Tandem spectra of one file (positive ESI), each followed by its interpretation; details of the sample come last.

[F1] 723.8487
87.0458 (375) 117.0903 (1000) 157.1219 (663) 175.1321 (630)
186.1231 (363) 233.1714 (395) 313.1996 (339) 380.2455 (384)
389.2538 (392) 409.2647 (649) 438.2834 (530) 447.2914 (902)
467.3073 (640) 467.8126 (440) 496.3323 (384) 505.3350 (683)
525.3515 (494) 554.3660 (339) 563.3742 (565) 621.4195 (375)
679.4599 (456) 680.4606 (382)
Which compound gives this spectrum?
Fragments with one fitting formula: 87.0458 C4H7O2+. No formula scored well. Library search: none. It comes off at 9.8 min.

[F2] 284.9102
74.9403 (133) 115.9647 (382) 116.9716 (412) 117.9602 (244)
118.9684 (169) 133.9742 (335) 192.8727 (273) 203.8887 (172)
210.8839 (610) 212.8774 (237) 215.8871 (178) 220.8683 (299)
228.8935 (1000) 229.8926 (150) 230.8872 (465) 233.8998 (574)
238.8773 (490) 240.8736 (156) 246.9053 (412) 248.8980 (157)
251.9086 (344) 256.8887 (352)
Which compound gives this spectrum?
Reads as inorganic or metal-containing ion. Estimated probability 0.80. It comes off at 10.4 min.

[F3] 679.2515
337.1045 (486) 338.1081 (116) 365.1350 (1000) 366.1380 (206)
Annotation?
Tentative formulas, best first: C40H39O10+ 0.20. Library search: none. It comes off at 9.4 min.

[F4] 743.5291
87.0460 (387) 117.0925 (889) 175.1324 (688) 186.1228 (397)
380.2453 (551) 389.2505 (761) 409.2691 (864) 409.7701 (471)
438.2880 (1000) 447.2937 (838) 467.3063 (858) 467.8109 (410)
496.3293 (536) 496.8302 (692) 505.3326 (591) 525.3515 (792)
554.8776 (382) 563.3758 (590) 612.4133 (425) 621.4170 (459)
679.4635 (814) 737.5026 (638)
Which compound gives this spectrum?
Fragments with one fitting formula: 87.0460 C4H7O2+. No formula scored well. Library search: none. It comes off at 10.0 min.

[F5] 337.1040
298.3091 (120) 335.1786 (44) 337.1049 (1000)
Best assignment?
Tentative composition C18H18NaO5+. A better scan would help confirm this. It comes off at 9.1 min.

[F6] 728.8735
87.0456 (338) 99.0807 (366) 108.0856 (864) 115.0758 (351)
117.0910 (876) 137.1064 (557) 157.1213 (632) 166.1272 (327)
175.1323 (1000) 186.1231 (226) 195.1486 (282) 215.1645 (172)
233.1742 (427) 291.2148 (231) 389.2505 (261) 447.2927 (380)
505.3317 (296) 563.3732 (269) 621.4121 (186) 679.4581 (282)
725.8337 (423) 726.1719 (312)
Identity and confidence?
Fragments with one fitting formula: 87.0456 C4H7O2+. No formula scored well. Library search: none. It comes off at 10.1 min.

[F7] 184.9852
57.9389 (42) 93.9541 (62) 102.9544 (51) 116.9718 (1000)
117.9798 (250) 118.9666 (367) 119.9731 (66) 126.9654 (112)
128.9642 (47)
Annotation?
Reads as inorganic or metal-containing ion. Estimated probability 0.80. It comes off at 10.2 min.

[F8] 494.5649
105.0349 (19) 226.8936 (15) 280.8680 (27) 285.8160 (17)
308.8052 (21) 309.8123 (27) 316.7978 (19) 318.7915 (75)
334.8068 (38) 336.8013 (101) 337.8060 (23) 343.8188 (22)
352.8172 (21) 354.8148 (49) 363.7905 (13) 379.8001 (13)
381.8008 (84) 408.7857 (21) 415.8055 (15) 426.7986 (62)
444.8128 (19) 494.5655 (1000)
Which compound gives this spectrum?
Reads as inorganic or metal-containing ion. Estimated probability 0.80. It comes off at 10.6 min.

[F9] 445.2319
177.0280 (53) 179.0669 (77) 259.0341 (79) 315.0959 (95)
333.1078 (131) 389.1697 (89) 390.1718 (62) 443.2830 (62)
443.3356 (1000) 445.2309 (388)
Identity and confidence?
Tentative composition C20H39NaO7P+. Much of the strong signal is not assigned to this ion. It comes off at 10.4 min.

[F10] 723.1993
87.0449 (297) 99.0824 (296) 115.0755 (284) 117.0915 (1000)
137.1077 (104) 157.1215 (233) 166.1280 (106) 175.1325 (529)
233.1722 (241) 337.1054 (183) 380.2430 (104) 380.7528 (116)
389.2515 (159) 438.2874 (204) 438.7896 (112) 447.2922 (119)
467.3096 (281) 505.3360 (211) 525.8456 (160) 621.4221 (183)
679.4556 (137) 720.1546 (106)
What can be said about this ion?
Fragments with one fitting formula: 99.0824 C6H11O+, 87.0449 C4H7O2+. No formula scored well. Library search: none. It comes off at 10.0 min.

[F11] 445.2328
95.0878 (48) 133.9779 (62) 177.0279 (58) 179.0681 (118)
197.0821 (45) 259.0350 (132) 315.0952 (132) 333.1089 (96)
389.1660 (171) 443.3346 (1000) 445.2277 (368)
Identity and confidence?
Tentative composition C20H39NaO7P+. Much of the strong signal is not assigned to this ion. It comes off at 11.0 min.

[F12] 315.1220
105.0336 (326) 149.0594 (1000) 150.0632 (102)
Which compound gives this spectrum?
[M+H]+ of C18H18O5, probably Diethylene glycol dibenzoate, O=C(OCCOCCOC(=O)c1ccccc1)c1ccccc1. A better scan would help confirm this. Estimated probability 0.72. It comes off at 9.4 min.
Ranked candidates for C18H18O5 [M+H]+: Diethylene glycol dibenzoate, O=C(OCCOCCOC(=O)c1ccccc1)c1ccccc1 (0.72); none of these (0.28)
Peak formulas, by exact mass: 105.0336: C7H5O+ benzoyl; 149.0594: C9H9O2+ (piece *CCOC(=O)c1ccccc1)

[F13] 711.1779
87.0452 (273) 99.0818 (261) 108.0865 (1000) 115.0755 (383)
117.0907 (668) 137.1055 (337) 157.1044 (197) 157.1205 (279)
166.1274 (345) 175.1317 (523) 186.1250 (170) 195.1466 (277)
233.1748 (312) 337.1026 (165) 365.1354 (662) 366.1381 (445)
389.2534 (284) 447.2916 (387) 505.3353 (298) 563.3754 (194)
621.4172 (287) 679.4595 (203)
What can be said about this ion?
Fragments with one fitting formula: 87.0452 C4H7O2+. No formula scored well. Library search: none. It comes off at 9.6 min.

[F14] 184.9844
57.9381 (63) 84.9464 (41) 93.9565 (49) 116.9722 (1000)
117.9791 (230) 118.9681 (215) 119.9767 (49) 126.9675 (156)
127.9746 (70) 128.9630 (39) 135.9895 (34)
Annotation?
Reads as inorganic or metal-containing ion. Estimated probability 0.80. It comes off at 10.9 min.

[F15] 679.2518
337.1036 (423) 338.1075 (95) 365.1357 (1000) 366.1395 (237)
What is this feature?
Tentative formulas, best first: C40H39O10+ 0.14. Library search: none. It comes off at 10.5 min.

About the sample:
MS platform: maXis
Study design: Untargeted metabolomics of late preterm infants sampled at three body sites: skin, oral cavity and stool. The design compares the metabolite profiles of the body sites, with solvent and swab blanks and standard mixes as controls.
Method: C18 RP-UPLC maXis Impact positive mode
Run type: blank
MassIVE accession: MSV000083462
